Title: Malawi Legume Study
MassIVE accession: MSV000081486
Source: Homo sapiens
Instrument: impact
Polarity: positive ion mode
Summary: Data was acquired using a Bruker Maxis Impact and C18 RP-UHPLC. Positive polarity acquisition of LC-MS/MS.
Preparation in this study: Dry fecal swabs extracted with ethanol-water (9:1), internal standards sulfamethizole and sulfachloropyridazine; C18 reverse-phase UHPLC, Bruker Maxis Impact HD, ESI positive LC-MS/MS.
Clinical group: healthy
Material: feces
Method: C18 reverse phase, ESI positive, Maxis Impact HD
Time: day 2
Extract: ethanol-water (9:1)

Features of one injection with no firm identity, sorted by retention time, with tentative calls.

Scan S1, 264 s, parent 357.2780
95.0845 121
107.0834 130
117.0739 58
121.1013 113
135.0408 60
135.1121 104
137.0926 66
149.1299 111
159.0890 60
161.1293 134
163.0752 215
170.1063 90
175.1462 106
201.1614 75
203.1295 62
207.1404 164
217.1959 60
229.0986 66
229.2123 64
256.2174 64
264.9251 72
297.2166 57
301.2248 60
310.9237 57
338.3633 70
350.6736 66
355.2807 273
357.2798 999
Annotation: Composition C24H37O2+; not identified further. This scan alone may not settle the call.

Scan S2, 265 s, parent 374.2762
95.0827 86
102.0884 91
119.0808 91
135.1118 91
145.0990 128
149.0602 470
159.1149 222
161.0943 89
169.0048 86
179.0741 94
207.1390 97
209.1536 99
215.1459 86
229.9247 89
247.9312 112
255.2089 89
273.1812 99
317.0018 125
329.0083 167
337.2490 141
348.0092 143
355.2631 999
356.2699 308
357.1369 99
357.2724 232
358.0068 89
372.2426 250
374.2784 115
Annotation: Low-mass fragments fit 135.1118 C5H15N2O2+, 119.0808 C4H11N2O2+.

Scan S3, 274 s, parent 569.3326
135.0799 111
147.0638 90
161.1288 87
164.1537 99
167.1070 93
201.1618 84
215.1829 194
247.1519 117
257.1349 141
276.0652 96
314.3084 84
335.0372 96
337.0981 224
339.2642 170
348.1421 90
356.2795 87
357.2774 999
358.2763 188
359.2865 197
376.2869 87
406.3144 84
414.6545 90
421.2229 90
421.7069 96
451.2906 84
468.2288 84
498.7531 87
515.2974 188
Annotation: Tentatively CC(CCC(=O)O)C1CCC2C3C(O)CC4CC(OC5OC(C(=O)O)C(O)C(O)C5O)CCC4(C)C3CCC12C or a related isomer (C30H48O10, [M+H]+). Likely class: Steroids and steroid derivatives. (p = 0.52).
Peak formulas, by exact mass: 135.0799 = C9H11O+; 167.1070 = C10H15O2+; 357.2774 = C24H37O2+; 421.2229 = C23H33O7+; 451.2906 = C22H43O9+; 515.2974 = C30H43O7+

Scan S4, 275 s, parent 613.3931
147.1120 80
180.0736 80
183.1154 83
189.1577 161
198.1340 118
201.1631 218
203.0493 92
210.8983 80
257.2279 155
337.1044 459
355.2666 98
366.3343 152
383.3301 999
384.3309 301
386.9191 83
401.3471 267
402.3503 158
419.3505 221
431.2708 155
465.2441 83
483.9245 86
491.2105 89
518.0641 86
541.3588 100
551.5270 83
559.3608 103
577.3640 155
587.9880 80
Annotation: Ion formula probably C33H57O10+. This scan alone may not settle the call.

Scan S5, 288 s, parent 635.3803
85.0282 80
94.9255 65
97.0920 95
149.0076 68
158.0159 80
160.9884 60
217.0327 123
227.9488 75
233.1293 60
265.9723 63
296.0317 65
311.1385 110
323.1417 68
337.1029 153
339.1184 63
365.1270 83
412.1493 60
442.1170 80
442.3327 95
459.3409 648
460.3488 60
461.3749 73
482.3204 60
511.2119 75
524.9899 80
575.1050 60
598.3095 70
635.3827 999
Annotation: Ion formula probably C33H56NaO10+. This scan alone may not settle the call.

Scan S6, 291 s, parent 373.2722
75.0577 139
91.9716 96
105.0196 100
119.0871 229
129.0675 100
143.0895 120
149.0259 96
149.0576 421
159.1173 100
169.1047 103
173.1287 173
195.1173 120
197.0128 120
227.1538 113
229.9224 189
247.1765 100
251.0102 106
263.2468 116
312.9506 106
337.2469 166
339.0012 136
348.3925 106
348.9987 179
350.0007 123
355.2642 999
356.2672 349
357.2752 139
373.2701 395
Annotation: Ion formula probably C24H37O3+. Some main peaks are unassigned, so the spectrum may be mixed.

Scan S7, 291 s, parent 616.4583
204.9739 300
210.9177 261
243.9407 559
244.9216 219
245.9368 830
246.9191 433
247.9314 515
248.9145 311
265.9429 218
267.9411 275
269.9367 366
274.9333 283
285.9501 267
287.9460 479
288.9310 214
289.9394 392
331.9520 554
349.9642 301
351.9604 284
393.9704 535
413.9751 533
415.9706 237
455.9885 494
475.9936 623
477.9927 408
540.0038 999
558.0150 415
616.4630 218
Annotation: Ion formula probably C30H66NO11+. This scan alone may not settle the call. Some main peaks are unassigned, so the spectrum may be mixed.

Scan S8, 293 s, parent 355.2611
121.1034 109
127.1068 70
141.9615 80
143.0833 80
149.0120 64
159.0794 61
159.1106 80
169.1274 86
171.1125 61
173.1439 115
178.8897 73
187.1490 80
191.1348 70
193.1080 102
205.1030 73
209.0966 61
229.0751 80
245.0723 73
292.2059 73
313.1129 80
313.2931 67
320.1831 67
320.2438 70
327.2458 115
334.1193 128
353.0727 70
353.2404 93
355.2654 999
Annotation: Ion formula probably C24H35O2+. This scan alone may not settle the call.

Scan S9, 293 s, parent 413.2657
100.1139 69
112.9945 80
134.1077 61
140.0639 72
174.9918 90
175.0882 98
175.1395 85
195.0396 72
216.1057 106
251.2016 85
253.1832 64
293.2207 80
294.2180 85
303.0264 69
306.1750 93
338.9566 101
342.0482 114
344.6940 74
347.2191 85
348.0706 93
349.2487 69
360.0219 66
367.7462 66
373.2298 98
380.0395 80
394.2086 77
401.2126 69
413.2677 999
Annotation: Ion formula probably C24H38NaO4+. This scan alone may not settle the call.

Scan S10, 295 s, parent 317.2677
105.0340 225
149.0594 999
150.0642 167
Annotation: C18H37O4+; most likely C18H36O4 as [M+H]+. No structure assigned.

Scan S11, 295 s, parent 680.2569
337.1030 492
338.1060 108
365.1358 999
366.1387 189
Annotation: Ranked ion formulas (unconfirmed): C32H42NO15+ (91% of fragment height).

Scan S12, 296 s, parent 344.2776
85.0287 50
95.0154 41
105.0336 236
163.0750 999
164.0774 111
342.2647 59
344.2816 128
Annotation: Composition C19H38NO4+; not identified further. Likely class: Fatty Acyls. This scan alone may not settle the call. (p = 0.97).
Peak formulas, by exact mass: 85.0287 = C4H5O2+; 105.0336 = C7H5O+; 163.0750 = C10H11O2+; 344.2816 = C19H38NO4+ (precursor)

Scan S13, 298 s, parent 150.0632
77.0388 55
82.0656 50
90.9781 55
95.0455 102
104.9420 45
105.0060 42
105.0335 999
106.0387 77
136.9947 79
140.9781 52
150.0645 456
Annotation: Composition C9H9O2+; not identified further. What was isolated is the M+1 isotope of that ion. (p = 0.98)

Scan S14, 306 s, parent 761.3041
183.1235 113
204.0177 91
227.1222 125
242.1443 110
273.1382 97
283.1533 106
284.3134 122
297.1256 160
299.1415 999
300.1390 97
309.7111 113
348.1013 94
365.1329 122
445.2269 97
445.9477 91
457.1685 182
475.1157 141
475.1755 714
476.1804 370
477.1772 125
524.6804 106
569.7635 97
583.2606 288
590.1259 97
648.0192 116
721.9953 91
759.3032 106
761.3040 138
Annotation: C39H45N4O12+; most likely C39H44N4O12 as [M+H]+. No structure assigned. This scan alone may not settle the call. (p = 0.74).
Peak formulas, by exact mass: 183.1235 = C8H15N4O+; 227.1222 = C7H19N2O6+; 273.1382 = C19H17N2+; 475.1157 = C25H19N2O8+; 590.1259 = C30H24NO12+; 761.3040 = C39H45N4O12+ (precursor)
Candidates for C39H44N4O12 [M+H]+, with the chance of each: Bilirubin glucuronide, C=CC1=C(C)C(=Cc2[nH]c(Cc3[nH]c(C=C4NC(=O)C(C)=C4C=C)c(C)c3CCC(=O)O)c(CCC(=O)OC3OC(C(=O)O)C(O)C(O)C3O)c2C)NC1=O (0.16); mono(glucosyluronic acid)bilirubin, C=CC1=C(C)C(=Cc2[nH]c(Cc3[nH]c(C=C4NC(=O)C(C)=C4C=C)c(C)c3CCC(=O)OC3OC(C(=O)O)C(O)C(O)C3O)c(CCC(=O)O)c2C)NC1=O (0.09); C=CC1=C(C)C(=CC2=NC(Cc3[nH]c(C=C4NC(=O)C(C)=C4C=C)c(C)c3CCC(=O)OC3OC(C(=O)O)C(O)C(O)C3O)C(CCC(=O)O)=C2C)NC1=O (0.04); C=CC1=C(C)C(=Cc2[nH]c(Cc3[nH]c(C=C4NC(=O)C(C)=C4C=C)c(C)c3CCC(=O)O)c(CCC(=O)OC3C(O)OC(C(=O)O)C(O)C3O)c2C)NC1=O (0.03); other (0.68)

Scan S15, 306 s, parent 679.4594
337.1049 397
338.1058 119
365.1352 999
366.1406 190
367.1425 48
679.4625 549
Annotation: Ion formula probably C33H68NaO12+. This ion alone may not settle the call.

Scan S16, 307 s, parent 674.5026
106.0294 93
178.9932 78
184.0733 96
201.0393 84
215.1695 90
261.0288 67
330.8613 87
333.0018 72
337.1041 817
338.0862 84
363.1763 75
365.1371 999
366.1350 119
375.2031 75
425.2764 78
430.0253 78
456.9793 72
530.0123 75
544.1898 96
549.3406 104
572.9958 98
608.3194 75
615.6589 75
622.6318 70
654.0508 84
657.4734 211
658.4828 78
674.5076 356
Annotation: Ion formula probably C33H72NO12+. This scan alone may not settle the call.

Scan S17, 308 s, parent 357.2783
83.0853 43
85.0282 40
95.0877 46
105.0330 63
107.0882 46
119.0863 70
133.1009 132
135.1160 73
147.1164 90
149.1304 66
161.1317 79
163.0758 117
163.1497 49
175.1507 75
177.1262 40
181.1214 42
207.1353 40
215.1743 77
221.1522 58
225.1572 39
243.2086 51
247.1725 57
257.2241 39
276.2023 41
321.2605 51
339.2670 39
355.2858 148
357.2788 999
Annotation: Composition C24H37O2+; not identified further.

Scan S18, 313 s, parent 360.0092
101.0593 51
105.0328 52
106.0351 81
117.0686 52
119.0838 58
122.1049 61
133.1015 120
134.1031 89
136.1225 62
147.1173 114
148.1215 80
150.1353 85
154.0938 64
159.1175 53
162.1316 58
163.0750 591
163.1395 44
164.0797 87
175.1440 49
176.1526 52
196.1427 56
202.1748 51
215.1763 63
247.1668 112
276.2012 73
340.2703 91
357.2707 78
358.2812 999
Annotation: Ion formula probably C13H11N3NaO4S2+. This scan alone may not settle the call. Some main peaks are unassigned, so the spectrum may be mixed.

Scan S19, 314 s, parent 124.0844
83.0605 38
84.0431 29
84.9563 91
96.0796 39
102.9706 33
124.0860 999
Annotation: Ion formula probably C4H11N3Na+. This scan alone may not settle the call.
